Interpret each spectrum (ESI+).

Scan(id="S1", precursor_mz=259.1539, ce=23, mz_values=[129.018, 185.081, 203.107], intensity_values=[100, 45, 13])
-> Fragments: 185.081 C9H13O4+, 129.018 C5H5O4+. Best ion formula, uncertain: C13H23O5+. Estimated probability 0.81. Observed at 3.1 min.

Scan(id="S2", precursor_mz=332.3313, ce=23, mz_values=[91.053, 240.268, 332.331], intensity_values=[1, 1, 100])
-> Benzyl-dimethyl-tetradecylammonium, CCCCCCCCCCCCCC[N+](C)(C)Cc1ccccc1 or a close isomer (C23H42N, [M]+). Class: Benzene and substituted derivatives. Estimated probability 0.97. Observed at 3.1 min.
Structure candidates for C23H42N [M]+, most likely first: 0.97 Benzyl-dimethyl-tetradecylammonium, CCCCCCCCCCCCCC[N+](C)(C)Cc1ccccc1; 0.03 other

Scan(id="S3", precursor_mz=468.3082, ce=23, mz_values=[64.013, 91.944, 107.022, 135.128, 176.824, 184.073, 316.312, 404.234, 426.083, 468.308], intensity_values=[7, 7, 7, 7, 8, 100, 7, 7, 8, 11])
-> Best ion formula, uncertain: C22H47NO7P+. Class: Glycerophospholipids. Estimated probability 0.88. Observed at 3.1 min.

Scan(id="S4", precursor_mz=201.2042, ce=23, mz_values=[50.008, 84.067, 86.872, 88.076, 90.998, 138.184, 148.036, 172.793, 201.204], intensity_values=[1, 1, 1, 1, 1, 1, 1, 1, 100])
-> The ion is C12H26NO+. What was isolated is the M+1 isotope of that ion. Observed at 3.2 min.

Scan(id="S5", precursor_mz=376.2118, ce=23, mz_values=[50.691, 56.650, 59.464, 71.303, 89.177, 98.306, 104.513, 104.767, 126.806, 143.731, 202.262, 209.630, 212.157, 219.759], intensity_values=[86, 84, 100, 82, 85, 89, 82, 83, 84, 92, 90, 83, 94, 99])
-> Best ion formula, uncertain: C21H30NO5+. This ion alone may not settle the call. Some main peaks are unassigned, so the spectrum may be mixed. Observed at 3.2 min.

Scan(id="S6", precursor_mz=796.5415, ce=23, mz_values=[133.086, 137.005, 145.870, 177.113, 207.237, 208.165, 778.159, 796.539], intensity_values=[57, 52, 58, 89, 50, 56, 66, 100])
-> Best ion formula, uncertain: C40H78NO14+. A better scan would help confirm this. Some main peaks are unassigned, so the spectrum may be mixed. Observed at 3.2 min.

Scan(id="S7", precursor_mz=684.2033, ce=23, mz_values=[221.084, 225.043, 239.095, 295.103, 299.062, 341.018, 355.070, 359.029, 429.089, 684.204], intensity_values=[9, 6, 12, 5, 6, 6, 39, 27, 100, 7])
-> Reads as siloxane background ion. Estimated probability 0.95. Observed at 3.2 min.

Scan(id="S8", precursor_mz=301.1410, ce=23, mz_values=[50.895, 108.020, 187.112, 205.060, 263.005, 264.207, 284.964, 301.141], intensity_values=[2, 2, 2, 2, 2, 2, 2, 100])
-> The ion is C16H22NaO4+. A better scan would help confirm this. Observed at 3.2 min.

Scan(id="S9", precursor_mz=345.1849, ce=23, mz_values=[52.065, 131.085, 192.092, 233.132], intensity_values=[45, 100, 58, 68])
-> C24H25O2+; most likely C24H24O2 as [M+H]+. No structure assigned. A better scan would help confirm this. Estimated probability 0.74. Observed at 3.2 min.

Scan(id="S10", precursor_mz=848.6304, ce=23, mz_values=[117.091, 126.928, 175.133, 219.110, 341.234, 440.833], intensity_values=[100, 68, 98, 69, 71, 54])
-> The ion is C42H90NO15+. Class: Organooxygen compounds. A better scan would help confirm this. Estimated probability 0.94. Observed at 3.3 min.

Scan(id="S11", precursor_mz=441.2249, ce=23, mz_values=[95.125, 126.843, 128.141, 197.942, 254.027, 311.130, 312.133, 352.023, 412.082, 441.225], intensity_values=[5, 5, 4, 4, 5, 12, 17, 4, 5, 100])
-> Best ion formula, uncertain: C24H34NaO6+. A better scan would help confirm this. Observed at 3.3 min.

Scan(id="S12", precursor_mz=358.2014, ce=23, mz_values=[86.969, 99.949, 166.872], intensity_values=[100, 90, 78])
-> Best ion formula, uncertain: C21H28NO4+. A better scan would help confirm this. Observed at 3.3 min.

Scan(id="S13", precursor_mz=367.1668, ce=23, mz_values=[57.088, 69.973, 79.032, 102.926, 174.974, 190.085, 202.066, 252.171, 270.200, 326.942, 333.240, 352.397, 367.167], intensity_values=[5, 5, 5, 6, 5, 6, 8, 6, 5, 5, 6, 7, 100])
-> Best ion formula, uncertain: C24H24NaO2+. This ion alone may not settle the call. Observed at 3.3 min.

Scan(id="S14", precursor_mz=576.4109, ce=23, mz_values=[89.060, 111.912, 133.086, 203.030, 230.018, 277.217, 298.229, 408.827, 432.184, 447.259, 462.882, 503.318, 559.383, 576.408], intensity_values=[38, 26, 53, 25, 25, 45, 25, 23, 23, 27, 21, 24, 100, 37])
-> [M+NH4]+ of C30H54O9; best candidate, uncertain: Anapoe-X-114, CC(C)(C)CC(C)(C)c1ccc(OCCOCCOCCOCCOCCOCCOCCOCCO)cc1. A better scan would help confirm this. Estimated probability 0.69. Observed at 3.3 min.
Structure candidates for C30H54O9 [M+NH4]+, most likely first: 0.69 Anapoe-X-114, CC(C)(C)CC(C)(C)c1ccc(OCCOCCOCCOCCOCCOCCOCCOCCO)cc1; 0.05 CCCCCCCCc1ccc(OCCOCCOCCOCCOCCOCCOCCOCCO)cc1; 0.26 other

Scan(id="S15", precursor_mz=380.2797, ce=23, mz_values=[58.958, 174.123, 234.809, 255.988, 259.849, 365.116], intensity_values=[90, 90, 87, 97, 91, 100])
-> Best ion formula, uncertain: C22H38NO4+. A better scan would help confirm this. Some main peaks are unassigned, so the spectrum may be mixed. Observed at 3.3 min.

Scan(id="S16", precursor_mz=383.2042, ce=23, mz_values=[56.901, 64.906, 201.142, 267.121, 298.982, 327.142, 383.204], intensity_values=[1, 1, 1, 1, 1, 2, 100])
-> Fragments: 327.142 C14H24NaO7+, 267.121 C12H20NaO5+. [M+Na]+ of C18H32O7; best candidate, uncertain: Tributyl citrate, CCCCOC(=O)CC(O)(CC(=O)OCCCC)C(=O)OCCCC. Observed at 3.3 min.

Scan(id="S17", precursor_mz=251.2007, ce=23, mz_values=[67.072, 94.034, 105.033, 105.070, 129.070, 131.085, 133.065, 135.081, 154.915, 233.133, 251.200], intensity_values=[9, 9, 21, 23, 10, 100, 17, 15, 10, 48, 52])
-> Fragment formulas: 131.085 C10H11+, 105.070 C8H9+. Best ion formula, uncertain: C16H27O2+. Estimated probability 0.87. The spectrum may be mixed. Observed at 3.3 min.

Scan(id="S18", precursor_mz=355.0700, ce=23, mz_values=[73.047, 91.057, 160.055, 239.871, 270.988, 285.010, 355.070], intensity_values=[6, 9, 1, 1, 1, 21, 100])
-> Reads as siloxane background ion. Estimated probability 0.95. Observed at 3.3 min.

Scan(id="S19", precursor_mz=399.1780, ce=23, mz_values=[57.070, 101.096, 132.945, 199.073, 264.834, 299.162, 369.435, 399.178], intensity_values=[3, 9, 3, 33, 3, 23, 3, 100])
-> Best ion formula, uncertain: C21H28NaO6+. A better scan would help confirm this. Estimated probability 0.84. The spectrum may be mixed. Observed at 3.3 min.

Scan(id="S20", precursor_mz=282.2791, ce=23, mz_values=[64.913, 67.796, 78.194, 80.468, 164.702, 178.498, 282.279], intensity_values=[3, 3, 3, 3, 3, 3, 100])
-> The ion is C18H36NO+. A better scan would help confirm this. Observed at 3.4 min.

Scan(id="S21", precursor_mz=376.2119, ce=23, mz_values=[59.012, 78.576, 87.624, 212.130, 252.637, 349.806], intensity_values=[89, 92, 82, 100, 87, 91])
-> Best ion formula, uncertain: C21H30NO5+. This ion alone may not settle the call. Some main peaks are unassigned, so the spectrum may be mixed. Observed at 3.4 min.

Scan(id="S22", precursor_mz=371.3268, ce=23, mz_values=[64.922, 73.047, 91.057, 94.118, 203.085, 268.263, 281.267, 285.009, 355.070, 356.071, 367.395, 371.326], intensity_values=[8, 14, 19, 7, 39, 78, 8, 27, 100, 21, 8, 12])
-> Reads as siloxane background ion. Estimated probability 0.95. The spectrum may be mixed. Observed at 3.4 min.

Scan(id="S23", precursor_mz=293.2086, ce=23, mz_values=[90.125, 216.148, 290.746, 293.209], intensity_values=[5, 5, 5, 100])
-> The ion is C16H30NaO3+. This ion alone may not settle the call. Observed at 3.4 min.

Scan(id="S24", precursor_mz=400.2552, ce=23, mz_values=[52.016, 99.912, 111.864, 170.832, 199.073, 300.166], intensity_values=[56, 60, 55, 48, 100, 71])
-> Best ion formula, uncertain: C18H40O7P+. What was isolated is the M+1 isotope of that ion. Observed at 3.4 min.

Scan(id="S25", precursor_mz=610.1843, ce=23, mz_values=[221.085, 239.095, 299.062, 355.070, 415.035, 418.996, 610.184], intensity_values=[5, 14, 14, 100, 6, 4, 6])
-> Reads as siloxane background ion. Estimated probability 0.95. Observed at 3.4 min.

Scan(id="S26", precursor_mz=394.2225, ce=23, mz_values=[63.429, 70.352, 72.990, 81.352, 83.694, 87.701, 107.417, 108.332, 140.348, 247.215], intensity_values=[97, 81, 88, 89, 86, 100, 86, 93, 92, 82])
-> Best ion formula, uncertain: C21H32NO6+. This ion alone may not settle the call. Some main peaks are unassigned, so the spectrum may be mixed. Observed at 3.4 min.

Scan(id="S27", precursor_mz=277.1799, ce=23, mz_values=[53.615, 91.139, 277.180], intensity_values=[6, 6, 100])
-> Best ion formula, uncertain: C17H25O3+. A better scan would help confirm this. The spectrum may be mixed. Observed at 3.4 min.

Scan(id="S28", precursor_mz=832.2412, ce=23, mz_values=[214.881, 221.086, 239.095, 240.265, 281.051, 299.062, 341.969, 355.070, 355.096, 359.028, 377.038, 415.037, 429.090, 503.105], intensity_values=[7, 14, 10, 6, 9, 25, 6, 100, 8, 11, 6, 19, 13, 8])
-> Reads as siloxane background ion. Estimated probability 0.95. Observed at 3.5 min.

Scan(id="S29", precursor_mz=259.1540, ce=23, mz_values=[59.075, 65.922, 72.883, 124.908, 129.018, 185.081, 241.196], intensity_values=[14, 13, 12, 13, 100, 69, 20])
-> C13H23O5+; most likely C13H22O5 as [M+H]+. No structure assigned. A better scan would help confirm this. Estimated probability 0.86. Observed at 3.5 min.
Structure candidates for C13H22O5 [M+H]+, most likely first: 0.07 dibutyl 3-oxopentanedioate, CCCCOC(=O)CC(=O)CC(=O)OCCCC; 0.04 dibutyl 2-acetylpropanedioate, CCCCOC(=O)C(C(C)=O)C(=O)OCCCC; 0.89 other

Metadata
Source: Homo sapiens
Mass spectrometer: Thermo Orbitrap Exploris 240
Study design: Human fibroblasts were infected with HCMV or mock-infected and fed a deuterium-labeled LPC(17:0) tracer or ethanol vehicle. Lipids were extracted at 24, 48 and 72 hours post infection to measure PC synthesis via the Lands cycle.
This injection: time: 24 hours post infection; material: cultured fibroblast cells; strain: HFF-hTERT fibroblasts; treatment: mock infection; infection status: Uninfected
Dataset: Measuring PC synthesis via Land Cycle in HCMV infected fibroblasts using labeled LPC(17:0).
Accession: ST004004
